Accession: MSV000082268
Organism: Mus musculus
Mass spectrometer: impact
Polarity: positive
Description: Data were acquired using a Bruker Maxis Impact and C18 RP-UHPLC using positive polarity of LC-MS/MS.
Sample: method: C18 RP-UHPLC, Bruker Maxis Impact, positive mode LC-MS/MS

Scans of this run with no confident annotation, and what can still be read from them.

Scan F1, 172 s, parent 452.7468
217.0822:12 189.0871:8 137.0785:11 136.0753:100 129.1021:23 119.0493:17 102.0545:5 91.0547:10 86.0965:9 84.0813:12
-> By mass alone: 102.0545 C4H8NO2+, 86.0965 C5H12N+, 84.0813 C5H10N+.

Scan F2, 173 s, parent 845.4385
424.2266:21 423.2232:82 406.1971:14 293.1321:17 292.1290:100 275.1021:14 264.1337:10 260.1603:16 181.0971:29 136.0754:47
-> Ion formula probably C40H61N8O12+. Another ion of the same compound would help confirm this.
Peak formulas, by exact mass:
  136.0754 C8H10NO+
  181.0971 C9H13N2O2+
  264.1337 C13H18N3O3+

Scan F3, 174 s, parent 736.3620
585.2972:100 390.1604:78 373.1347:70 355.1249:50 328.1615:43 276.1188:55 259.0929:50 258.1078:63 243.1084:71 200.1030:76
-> No annotation.
